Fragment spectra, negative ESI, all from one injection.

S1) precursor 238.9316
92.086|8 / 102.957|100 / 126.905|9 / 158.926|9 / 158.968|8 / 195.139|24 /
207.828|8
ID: Likely inorganic or metal-containing ion. (p = 0.80). Observed at 13.4 min. Collision energy 30.

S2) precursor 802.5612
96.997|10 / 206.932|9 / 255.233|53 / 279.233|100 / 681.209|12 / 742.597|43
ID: C43H81NO10P-; most likely C42H80NO8P as [M+HCOO]-. No structure assigned. Class: Glycerophospholipids. (p = 0.83). Observed at 13.4 min. Collision energy 30.
Peak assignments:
m/z 255.233 C16H31O2-
m/z 279.233 C18H31O2-

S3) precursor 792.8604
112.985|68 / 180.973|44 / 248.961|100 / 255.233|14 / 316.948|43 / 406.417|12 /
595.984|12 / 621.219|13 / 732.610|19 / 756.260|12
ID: Likely salt cluster ion: C12H8O20F6Na9-. (p = 0.64). Observed at 13.4 min. Collision energy 30.

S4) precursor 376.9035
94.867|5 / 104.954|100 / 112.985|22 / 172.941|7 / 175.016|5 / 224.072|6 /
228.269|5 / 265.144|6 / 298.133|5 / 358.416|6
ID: Likely inorganic or metal-containing ion. (p = 0.80) The spectrum may be mixed. Observed at 13.4 min. Collision energy 30.

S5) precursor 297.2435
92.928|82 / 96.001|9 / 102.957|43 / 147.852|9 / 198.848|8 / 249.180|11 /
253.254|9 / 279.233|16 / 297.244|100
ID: Likely inorganic or metal-containing ion. (p = 0.80). Observed at 13.5 min. Collision energy 30.

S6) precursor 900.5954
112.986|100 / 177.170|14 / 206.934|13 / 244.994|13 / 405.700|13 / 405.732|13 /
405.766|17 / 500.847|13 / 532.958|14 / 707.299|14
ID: Best ion formula, uncertain: C46H88NNaO12P-. Another ion of the same compound would help confirm this. (p = 0.81). Observed at 13.7 min. Collision energy 30.
Peak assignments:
m/z 112.986 C2H2NaO4-
m/z 206.934 C4O8P-
m/z 244.994 C8H5O9-

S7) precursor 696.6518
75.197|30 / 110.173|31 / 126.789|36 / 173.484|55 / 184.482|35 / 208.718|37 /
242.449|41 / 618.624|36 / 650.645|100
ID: Best ion formula, uncertain: C43H86NO5-. This scan alone may not settle the call. Much of the strong signal is not assigned to this ion. Observed at 13.8 min. Collision energy 30.

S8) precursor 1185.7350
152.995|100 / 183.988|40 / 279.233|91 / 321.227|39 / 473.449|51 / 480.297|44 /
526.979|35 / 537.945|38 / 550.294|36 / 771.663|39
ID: Best ion formula, uncertain: C63H111O16P2-. (p = 0.61). Observed at 13.9 min. Collision energy 30.
Possible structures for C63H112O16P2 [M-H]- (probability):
CCCCCC=CCC=CCCCCCCCC(=O)OCC(O)COP(=O)(O)OCC(O)COP(=O)(O)OCC(COC(=O)CCCCCCCC=CCC=CCCCCC)OC(=O)CCCCCCCC=CCC=CCCCCC: 0.30
1,2,2'-trilinoleoyl-,1'-monolysocardiolipin, CCCCCC=CCC=CCCCCCCCC(=O)OCC(COP(=O)(O)OCC(O)COP(=O)(O)OCC(CO)OC(=O)CCCCCCCC=CCC=CCCCCC)OC(=O)CCCCCCCC=CCC=CCCCCC: 0.05
other: 0.65
Peak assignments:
m/z 152.995 C3H6O5P-
m/z 279.233 C18H31O2-
m/z 321.227 C16H33O6-

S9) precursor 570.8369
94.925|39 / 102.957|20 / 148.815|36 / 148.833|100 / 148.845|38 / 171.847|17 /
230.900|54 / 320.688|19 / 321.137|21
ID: Likely inorganic or metal-containing ion. (p = 0.80). Observed at 14.0 min. Collision energy 30.

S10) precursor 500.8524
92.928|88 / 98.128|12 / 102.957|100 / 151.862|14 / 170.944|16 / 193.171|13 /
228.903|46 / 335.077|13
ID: Likely inorganic or metal-containing ion. (p = 0.80). Observed at 14.2 min. Collision energy 30.

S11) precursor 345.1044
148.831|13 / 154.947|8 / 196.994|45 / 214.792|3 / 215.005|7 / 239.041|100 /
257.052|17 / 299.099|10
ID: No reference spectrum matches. Tentative formulas, best first: C15H22ClN2O3S-, score 0.09. Observed at 14.8 min. Collision energy 30.

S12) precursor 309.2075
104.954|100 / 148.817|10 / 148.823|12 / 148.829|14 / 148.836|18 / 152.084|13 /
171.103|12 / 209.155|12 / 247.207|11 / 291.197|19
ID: Ion formula C18H29O4-; adduct and structure open. Much of the strong signal is not assigned to this ion. The spectrum may be mixed. Observed at 15.7 min. Collision energy 30.

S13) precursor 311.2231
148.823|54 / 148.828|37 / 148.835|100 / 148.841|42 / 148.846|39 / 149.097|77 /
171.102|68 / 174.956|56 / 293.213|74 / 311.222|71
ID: Ion formula C18H31O4-; adduct and structure open. This scan alone may not settle the call. Much of the strong signal is not assigned to this ion. Observed at 15.7 min. Collision energy 30.

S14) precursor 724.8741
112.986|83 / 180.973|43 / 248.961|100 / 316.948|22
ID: Likely salt cluster ion: C11H7O18F6Na8-. (p = 0.87). Observed at 16.3 min. Collision energy 30.

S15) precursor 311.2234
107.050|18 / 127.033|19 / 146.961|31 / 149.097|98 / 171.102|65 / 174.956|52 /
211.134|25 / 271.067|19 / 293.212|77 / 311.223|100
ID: Ion formula C18H31O4-; adduct and structure open. This scan alone may not settle the call. (p = 0.98). Observed at 16.3 min. Collision energy 30.
Peak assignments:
m/z 107.050 C7H7O-
m/z 149.097 C10H13O-
m/z 171.102 C9H15O3-
m/z 211.134 C12H19O3-
m/z 293.212 C18H29O3-
m/z 311.223 precursor

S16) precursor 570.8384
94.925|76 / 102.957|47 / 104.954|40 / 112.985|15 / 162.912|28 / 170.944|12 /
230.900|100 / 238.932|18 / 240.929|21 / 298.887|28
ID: Likely inorganic or metal-containing ion. (p = 0.80). Observed at 16.8 min. Collision energy 30.

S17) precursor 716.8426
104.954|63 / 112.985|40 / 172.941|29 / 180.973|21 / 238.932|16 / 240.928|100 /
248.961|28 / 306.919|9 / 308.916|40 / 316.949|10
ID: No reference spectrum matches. Formula: undetermined. Observed at 16.9 min. Collision energy 30.

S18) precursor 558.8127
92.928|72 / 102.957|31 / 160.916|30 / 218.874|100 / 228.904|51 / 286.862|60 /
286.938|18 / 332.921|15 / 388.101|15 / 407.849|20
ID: Likely inorganic or metal-containing ion. (p = 0.80). Observed at 16.9 min. Collision energy 30.

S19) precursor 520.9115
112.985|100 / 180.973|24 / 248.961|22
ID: Likely inorganic or metal-containing ion. (p = 0.80). Observed at 17.0 min. Collision energy 30.

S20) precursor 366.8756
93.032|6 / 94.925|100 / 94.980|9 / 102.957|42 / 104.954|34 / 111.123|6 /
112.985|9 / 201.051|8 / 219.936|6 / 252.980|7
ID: Likely inorganic or metal-containing ion. (p = 0.80). Observed at 17.3 min. Collision energy 30.

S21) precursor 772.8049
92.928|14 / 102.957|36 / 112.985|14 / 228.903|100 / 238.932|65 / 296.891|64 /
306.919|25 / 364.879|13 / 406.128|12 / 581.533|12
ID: Likely salt cluster ion: C10H10O20Cl2Na11-. (p = 0.85). Observed at 17.3 min. Collision energy 30.

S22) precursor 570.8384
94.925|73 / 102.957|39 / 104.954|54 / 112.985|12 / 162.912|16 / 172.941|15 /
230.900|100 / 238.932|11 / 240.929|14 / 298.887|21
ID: Likely inorganic or metal-containing ion. (p = 0.80). Observed at 17.4 min. Collision energy 30.

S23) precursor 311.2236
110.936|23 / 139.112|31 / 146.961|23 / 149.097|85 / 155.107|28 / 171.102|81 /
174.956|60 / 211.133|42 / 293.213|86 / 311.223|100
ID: Ion formula C18H31O4-; adduct and structure open. This scan alone may not settle the call. (p = 0.98). Observed at 17.5 min. Collision energy 30.
Peak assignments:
m/z 139.112 C9H15O-
m/z 149.097 C10H13O-
m/z 155.107 C9H15O2-
m/z 171.102 C9H15O3-
m/z 211.133 C12H19O3-
m/z 293.213 C18H29O3-
m/z 311.223 precursor

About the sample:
Sample origin: Helicoverpa armigera
MS platform: Thermo Fusion Tribrid Orbitrap
Study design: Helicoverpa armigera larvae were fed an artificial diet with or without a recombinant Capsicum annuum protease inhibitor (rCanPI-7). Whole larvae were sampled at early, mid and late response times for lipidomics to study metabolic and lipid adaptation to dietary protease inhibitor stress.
This injection: method: negative mode; treatment: artificial diet (control); time: mid response (12-24 h); material: whole larvae; medium: artificial diet
Project: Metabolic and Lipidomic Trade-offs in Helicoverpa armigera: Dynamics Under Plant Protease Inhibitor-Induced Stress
